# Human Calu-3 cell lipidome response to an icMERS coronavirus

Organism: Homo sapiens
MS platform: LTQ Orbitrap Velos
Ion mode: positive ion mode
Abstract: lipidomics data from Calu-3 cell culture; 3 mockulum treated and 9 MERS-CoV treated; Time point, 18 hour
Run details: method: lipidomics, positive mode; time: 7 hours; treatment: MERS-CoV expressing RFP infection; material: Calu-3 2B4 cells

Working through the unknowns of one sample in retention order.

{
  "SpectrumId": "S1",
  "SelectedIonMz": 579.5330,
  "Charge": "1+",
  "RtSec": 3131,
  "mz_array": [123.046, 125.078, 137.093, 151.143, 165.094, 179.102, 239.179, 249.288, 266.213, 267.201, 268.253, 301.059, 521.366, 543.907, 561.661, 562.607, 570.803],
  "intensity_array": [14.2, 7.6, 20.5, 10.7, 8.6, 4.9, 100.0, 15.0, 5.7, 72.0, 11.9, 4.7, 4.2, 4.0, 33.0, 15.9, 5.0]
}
Composition C37H71O4+; not identified further. This scan alone may not settle the call.

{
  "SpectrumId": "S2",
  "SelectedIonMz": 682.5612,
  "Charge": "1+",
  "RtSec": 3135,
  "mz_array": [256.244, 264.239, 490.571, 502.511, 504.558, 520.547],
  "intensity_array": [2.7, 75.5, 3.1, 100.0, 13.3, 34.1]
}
Likely the lipid HexCer 34:1;O2 (C40H77NO8, [M+H-H2O]+). This scan alone may not settle the call.
Peaks:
- 520.547 C35H70NO+

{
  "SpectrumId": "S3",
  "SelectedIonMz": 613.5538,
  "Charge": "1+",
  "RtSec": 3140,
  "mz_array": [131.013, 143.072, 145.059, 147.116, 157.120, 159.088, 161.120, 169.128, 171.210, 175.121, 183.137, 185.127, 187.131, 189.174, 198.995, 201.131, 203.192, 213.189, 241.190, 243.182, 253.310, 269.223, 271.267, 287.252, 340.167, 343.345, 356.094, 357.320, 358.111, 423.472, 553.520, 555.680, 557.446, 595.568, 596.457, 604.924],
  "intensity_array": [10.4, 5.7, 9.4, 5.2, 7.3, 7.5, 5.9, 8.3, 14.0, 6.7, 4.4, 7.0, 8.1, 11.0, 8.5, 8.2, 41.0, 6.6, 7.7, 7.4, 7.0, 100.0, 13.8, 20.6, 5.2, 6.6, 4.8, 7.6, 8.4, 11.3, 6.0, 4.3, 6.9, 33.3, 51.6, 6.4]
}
Ion formula probably C41H73O3+. Much of the strong signal is not assigned to this ion.

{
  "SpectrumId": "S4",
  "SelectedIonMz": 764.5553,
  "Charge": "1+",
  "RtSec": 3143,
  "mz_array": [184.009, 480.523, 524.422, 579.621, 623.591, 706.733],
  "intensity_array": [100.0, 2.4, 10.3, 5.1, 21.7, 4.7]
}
Ion formula probably C44H79NO7P+.

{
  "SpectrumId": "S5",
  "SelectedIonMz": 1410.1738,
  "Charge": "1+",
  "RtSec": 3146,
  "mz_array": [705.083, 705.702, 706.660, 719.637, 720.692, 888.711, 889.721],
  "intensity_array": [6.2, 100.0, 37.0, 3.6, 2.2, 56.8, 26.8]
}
Ion formula probably C78H163N4O12P2+. This ion alone may not settle the call. Much of the strong signal is not assigned to this ion.

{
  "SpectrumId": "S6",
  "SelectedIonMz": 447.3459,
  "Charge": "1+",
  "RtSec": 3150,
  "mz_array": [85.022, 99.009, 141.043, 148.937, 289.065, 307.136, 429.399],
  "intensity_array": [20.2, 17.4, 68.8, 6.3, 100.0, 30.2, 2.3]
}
Ion formula probably C28H47O4+. This scan alone may not settle the call. Much of the strong signal is not assigned to this ion.

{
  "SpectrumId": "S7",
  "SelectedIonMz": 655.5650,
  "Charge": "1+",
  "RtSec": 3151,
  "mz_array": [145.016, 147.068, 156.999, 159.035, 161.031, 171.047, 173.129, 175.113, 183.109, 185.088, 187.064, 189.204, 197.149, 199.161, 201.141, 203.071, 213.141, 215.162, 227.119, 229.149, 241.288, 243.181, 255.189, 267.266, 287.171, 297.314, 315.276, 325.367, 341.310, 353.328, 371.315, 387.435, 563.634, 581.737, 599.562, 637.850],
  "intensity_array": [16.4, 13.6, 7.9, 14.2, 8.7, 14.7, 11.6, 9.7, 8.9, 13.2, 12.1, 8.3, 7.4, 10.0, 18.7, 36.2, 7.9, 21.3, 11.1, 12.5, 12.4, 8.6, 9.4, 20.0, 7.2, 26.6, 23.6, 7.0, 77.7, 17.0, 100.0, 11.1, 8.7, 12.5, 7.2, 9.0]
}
Ion formula probably C43H75O4+. This scan alone may not settle the call.

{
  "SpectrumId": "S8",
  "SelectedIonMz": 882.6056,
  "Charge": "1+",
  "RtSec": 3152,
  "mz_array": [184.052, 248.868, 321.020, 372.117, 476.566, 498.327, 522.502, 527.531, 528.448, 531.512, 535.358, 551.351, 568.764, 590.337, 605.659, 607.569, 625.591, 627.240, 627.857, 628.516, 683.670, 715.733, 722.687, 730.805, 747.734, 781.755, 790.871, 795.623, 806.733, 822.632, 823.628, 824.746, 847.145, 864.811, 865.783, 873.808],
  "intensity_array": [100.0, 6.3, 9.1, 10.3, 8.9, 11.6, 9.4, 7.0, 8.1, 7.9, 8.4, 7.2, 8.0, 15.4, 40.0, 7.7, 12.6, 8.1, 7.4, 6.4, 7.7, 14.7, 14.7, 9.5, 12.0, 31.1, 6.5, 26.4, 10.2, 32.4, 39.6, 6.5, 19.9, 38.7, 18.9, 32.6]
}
Ion formula probably C45H89NO13P+. This ion alone may not settle the call.

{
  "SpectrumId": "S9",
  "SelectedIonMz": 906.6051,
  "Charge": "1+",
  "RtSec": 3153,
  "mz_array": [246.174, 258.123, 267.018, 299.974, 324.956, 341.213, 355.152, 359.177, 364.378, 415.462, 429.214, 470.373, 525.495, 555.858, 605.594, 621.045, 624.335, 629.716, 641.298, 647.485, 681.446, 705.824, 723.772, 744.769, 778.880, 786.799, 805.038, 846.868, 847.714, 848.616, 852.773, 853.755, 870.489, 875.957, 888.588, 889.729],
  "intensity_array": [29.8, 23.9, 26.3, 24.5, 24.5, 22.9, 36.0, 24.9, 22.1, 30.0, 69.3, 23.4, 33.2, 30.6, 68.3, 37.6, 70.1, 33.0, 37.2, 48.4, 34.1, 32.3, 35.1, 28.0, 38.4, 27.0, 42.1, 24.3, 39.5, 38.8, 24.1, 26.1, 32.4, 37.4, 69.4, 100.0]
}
Ion formula probably C47H89NO13P+. This scan alone may not settle the call.

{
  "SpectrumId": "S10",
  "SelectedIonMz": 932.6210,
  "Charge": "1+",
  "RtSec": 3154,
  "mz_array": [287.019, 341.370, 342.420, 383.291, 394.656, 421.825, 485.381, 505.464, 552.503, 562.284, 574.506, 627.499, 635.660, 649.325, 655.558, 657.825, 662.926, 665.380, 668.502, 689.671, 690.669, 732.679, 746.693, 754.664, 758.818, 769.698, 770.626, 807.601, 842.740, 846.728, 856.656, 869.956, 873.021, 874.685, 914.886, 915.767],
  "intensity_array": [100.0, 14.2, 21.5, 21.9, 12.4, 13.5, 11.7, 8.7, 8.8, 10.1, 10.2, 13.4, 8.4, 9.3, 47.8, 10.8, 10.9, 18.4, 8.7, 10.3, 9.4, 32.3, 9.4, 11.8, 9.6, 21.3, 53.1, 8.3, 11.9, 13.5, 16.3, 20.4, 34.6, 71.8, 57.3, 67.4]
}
Ion formula probably C49H91NO13P+.

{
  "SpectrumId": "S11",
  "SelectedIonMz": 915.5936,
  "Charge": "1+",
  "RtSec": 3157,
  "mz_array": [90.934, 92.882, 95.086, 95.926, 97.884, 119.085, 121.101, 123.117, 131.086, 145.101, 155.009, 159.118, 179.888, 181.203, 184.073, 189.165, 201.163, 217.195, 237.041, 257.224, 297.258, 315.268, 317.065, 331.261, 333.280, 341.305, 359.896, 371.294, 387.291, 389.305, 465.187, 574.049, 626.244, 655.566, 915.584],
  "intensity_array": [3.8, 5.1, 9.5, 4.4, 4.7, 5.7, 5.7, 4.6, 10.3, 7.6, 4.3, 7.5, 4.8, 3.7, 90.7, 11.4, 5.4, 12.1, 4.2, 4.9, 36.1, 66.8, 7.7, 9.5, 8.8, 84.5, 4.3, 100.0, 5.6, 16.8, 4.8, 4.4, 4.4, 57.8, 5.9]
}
Small ions: 145.101 C11H13+, 131.086 C10H11+, 121.101 C9H13+, 119.085 C9H11+, 95.086 C7H11+.

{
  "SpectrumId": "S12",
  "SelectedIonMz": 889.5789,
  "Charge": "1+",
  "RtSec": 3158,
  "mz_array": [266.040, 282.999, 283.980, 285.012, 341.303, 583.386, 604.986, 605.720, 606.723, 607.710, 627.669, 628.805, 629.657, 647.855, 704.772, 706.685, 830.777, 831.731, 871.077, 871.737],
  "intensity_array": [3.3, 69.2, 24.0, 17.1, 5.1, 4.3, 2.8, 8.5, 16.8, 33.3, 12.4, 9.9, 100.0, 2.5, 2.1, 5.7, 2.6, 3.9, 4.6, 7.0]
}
Ion formula probably C47H86O13P+. This ion alone may not settle the call.

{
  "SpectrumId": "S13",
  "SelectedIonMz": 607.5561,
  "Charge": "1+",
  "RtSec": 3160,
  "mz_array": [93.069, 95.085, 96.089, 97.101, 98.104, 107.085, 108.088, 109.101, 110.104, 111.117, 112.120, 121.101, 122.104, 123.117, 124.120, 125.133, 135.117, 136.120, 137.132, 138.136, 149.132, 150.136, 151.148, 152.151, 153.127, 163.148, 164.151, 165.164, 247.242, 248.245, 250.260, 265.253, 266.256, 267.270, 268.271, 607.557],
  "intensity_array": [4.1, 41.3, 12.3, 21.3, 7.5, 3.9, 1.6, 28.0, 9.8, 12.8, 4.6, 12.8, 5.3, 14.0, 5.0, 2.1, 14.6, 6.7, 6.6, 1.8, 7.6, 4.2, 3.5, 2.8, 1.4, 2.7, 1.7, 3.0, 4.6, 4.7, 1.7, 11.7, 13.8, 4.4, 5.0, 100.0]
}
Ion formula probably C39H73O4+.

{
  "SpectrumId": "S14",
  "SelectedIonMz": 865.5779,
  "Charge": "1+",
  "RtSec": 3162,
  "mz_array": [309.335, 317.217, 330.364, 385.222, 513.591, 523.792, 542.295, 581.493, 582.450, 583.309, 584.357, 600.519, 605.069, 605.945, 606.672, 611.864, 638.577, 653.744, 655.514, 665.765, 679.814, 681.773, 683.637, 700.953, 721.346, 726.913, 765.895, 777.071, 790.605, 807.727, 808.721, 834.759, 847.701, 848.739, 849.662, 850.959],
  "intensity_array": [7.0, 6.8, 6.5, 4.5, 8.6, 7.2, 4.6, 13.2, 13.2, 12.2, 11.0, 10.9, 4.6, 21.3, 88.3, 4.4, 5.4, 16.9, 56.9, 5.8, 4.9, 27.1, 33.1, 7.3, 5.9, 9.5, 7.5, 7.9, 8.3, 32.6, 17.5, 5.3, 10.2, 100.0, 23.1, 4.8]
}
Ion formula probably C45H86O13P+. This ion alone may not settle the call. Much of the strong signal is not assigned to this ion.

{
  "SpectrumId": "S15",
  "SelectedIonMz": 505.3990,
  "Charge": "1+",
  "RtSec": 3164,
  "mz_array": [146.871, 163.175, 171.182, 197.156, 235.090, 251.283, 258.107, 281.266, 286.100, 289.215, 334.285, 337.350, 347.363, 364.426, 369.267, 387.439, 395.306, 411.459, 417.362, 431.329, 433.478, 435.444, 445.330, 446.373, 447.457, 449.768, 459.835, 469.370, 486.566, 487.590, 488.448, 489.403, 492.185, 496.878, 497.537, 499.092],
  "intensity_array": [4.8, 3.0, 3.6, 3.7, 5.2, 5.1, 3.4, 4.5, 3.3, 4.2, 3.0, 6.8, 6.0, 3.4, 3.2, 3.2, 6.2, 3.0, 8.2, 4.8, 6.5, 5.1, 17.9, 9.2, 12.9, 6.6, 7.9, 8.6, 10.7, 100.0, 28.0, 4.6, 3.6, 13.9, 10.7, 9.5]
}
Ion formula probably C30H53N2O4+. This scan alone may not settle the call.

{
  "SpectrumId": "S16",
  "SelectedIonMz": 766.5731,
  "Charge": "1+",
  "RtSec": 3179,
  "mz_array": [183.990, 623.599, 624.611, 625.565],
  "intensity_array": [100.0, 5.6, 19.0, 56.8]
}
Ion formula probably C44H81NO7P+. This scan alone may not settle the call. Much of the strong signal is not assigned to this ion.
